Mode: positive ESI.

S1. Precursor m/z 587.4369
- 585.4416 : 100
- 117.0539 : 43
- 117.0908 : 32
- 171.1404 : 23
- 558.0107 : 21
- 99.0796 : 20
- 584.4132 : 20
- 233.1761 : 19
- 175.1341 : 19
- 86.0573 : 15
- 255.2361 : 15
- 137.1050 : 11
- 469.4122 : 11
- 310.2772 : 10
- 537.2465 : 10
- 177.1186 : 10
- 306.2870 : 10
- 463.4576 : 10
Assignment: Low-mass fragments fit 117.0908 C6H13O2+, 117.0539 C5H9O3+. Elutes at 8.7 min.

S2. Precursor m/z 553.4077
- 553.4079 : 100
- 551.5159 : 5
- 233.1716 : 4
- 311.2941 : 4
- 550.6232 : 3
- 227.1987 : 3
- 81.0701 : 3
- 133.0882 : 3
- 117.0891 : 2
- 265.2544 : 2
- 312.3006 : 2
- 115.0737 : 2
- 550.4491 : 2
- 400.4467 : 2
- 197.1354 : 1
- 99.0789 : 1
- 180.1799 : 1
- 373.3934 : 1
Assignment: Best ion formula, uncertain: C30H58NaO7+. A better scan would help confirm this. Elutes at 8.7 min.

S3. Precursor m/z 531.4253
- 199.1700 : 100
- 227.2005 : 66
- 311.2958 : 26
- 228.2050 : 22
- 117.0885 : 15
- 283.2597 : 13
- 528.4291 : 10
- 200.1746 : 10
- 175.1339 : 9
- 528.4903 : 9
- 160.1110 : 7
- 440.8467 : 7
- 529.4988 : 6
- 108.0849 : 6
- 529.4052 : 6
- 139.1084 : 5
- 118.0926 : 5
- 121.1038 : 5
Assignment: Best ion formula, uncertain: C30H59O7+. A better scan would help confirm this. Elutes at 8.7 min.

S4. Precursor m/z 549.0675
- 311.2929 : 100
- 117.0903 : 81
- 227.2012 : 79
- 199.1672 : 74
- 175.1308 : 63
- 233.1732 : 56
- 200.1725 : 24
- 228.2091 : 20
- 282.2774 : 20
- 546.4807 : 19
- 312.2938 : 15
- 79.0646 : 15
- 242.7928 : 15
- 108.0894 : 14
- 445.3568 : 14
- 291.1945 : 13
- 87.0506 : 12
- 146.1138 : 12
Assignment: Unknown. Elutes at 8.7 min.

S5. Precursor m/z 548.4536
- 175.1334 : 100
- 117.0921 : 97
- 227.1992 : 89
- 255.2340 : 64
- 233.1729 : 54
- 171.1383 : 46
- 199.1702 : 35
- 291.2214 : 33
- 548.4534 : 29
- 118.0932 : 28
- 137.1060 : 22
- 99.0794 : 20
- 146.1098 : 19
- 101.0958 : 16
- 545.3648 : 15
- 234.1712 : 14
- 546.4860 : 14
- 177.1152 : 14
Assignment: Composition C30H62NO7+; not identified further. A better scan would help confirm this. Elutes at 8.8 min.

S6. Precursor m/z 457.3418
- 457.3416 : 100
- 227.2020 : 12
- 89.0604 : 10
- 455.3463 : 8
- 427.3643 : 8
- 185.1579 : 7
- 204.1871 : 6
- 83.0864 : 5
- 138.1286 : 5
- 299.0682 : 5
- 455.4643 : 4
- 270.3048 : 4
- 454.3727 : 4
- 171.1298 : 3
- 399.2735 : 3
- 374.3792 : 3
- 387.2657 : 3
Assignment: Best ion formula, uncertain: C28H45N2O3+. A better scan would help confirm this. Elutes at 8.8 min.

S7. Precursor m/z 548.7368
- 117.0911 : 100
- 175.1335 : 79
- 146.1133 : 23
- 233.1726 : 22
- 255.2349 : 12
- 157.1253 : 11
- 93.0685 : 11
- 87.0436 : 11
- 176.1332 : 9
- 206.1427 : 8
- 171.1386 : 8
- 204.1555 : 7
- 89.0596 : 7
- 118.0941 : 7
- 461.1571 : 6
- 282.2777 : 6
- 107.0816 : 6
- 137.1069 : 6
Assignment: Low-mass fragments fit 137.1069 C8H13N2+, 117.0911 C6H13O2+, 107.0816 C3H11N2O2+, 89.0596 C4H9O2+, 87.0436 C4H7O2+. Elutes at 8.8 min.

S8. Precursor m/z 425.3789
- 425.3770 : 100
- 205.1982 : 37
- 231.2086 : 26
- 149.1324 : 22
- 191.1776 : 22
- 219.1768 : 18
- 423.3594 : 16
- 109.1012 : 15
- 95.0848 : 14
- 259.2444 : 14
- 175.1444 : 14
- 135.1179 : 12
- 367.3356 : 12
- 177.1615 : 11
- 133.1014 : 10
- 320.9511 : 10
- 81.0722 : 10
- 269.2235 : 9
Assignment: Composition C30H49O+; not identified further. A better scan would help confirm this. Elutes at 8.8 min.

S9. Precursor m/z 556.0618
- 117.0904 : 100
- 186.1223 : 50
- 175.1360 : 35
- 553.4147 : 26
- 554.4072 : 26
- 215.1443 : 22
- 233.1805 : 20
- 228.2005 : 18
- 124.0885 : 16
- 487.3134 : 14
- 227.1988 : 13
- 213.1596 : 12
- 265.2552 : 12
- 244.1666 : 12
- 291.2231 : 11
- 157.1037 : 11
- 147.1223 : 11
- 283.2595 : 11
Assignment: No annotation. Elutes at 8.8 min.

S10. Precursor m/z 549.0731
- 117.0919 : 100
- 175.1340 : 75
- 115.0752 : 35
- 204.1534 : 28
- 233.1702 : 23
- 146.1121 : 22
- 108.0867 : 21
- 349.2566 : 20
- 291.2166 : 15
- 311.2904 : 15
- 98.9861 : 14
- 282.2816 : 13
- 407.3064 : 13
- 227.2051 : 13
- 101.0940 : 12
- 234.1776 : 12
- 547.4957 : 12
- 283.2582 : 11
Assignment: Low-mass fragments fit 115.0752 C6H11O2+. Elutes at 8.8 min.

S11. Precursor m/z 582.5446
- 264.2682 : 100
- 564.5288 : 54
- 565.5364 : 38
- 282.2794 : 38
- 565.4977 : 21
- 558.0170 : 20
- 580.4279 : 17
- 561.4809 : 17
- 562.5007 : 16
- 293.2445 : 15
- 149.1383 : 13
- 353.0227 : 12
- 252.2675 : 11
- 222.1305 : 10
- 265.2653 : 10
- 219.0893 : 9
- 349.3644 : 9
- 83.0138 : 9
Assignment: Main product ions: 282.2794 C18H36NO+, 264.2682 C18H34N+, 252.2675 C17H34N+. Probably Cer 36:1;O3, C36H71NO4, as [M+H]+. Elutes at 8.8 min.

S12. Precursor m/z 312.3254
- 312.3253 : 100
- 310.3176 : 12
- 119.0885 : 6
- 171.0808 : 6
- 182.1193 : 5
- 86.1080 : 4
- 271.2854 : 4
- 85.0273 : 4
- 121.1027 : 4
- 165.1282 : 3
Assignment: Best ion formula, uncertain: C20H42NO+. A better scan would help confirm this. Elutes at 8.8 min.

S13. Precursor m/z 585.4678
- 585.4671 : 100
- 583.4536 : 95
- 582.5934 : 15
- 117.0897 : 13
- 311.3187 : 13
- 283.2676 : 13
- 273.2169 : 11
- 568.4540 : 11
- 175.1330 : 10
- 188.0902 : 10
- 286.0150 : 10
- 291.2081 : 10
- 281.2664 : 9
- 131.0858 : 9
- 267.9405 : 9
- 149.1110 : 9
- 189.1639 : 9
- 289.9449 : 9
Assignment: Low-mass fragments fit 131.0858 C10H11+. Elutes at 8.9 min.

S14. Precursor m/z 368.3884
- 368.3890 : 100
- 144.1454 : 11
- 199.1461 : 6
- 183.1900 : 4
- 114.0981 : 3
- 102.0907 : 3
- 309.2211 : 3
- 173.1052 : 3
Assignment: Best ion formula, uncertain: C24H50NO+. A better scan would help confirm this. Elutes at 8.9 min.

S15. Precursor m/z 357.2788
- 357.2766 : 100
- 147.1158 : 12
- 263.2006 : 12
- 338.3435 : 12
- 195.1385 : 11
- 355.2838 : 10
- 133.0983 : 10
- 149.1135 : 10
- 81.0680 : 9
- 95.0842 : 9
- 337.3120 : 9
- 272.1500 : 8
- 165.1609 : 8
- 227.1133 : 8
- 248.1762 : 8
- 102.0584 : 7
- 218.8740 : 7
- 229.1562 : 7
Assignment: Assigned ions: 263.2006 C17H27O2+, 147.1158 C11H15+. Composition C24H37O2+; not identified further. Elutes at 8.9 min.

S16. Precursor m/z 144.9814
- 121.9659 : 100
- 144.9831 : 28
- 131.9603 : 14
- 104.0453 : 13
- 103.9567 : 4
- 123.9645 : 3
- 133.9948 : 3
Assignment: Likely inorganic or metal-containing ion. A better scan would help confirm this. Elutes at 8.9 min.

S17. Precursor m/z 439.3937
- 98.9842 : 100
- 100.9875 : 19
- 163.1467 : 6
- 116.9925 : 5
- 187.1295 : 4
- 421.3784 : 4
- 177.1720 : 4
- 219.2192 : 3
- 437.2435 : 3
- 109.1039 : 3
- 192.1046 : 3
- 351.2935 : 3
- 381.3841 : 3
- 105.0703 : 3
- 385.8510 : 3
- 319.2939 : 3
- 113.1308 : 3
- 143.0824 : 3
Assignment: Best ion formula, uncertain: C31H51O+. A better scan would help confirm this. Some main peaks are unassigned, so the spectrum may be mixed. Elutes at 8.9 min.

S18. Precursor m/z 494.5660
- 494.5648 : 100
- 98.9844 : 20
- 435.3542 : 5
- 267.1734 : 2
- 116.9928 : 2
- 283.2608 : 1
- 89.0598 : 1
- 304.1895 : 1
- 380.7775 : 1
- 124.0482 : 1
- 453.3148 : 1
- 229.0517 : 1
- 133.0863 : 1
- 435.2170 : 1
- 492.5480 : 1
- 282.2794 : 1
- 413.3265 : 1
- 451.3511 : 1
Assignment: Best ion formula, uncertain: C34H72N+. Elutes at 8.9 min.

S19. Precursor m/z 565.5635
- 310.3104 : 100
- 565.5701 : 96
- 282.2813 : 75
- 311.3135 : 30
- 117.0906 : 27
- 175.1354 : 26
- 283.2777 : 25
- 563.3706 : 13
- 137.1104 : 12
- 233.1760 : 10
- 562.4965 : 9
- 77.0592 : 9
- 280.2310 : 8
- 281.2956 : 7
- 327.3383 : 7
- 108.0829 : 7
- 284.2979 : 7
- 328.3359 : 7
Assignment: Low-mass fragments fit 117.0906 C6H13O2+, 77.0592 C3H9O2+. Elutes at 8.9 min.

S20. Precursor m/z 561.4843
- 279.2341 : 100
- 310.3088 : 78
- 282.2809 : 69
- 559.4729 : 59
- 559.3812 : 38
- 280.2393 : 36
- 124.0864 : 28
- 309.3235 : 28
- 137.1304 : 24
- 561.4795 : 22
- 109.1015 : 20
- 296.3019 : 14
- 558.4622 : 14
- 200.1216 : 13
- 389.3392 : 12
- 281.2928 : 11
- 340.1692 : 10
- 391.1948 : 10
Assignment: Low-mass fragments fit 124.0864 C6H10N3+, 109.1015 C8H13+. Elutes at 9.0 min.

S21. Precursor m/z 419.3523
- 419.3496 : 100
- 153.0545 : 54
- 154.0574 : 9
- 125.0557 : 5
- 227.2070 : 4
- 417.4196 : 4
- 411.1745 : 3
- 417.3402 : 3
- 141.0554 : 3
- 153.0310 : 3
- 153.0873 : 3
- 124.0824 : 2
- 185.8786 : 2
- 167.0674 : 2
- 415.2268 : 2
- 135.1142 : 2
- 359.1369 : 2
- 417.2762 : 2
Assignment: C27H47O3+; most likely C27H46O3 as [M+H]+. No structure assigned. A better scan would help confirm this. Elutes at 9.0 min.

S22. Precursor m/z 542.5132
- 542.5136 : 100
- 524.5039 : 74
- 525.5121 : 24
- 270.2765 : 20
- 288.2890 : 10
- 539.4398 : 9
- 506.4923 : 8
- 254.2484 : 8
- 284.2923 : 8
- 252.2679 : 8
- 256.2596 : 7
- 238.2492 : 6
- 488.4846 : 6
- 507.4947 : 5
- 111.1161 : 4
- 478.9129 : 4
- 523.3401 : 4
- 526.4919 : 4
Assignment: Neutral losses: 2 H2O to 506.4923. C33H68NO4+; most likely C33H67NO4 as [M+H]+. No structure assigned. A better scan would help confirm this. Elutes at 9.1 min.

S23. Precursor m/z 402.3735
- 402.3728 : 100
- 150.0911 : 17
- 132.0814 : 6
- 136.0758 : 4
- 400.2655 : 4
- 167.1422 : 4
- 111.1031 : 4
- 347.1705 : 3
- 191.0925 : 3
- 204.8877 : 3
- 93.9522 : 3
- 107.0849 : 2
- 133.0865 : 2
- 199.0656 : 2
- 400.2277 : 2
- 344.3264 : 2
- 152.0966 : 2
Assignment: Peaks explained: 150.0911 C9H12NO+, 132.0814 C9H10N+. Best ion formula, uncertain: C27H48NO+. Elutes at 9.1 min.

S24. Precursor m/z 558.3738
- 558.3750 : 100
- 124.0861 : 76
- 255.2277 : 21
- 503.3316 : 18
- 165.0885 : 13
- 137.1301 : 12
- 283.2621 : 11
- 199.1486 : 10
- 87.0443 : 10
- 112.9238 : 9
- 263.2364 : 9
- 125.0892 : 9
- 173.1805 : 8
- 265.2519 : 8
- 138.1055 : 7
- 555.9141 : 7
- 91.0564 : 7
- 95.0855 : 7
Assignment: Low-mass fragments fit 95.0855 C7H11+, 87.0443 C4H7O2+. Elutes at 9.1 min.

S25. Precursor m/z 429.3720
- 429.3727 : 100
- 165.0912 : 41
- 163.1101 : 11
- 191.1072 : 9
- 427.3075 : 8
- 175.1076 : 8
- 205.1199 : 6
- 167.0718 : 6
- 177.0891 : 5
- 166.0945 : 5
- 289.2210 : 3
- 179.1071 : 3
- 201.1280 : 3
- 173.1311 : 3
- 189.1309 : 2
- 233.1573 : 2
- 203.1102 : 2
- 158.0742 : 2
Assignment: Main product ions: 191.1072 C12H15O2+, 165.0912 C10H13O2+. Best ion formula, uncertain: C29H49O2+. Elutes at 9.1 min.

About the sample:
Species: Homo sapiens
Mass spectrometer: maXis impact HD
Run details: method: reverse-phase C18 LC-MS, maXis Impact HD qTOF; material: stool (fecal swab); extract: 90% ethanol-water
Study: American Gut Phase 1 - Metabolomics
MassIVE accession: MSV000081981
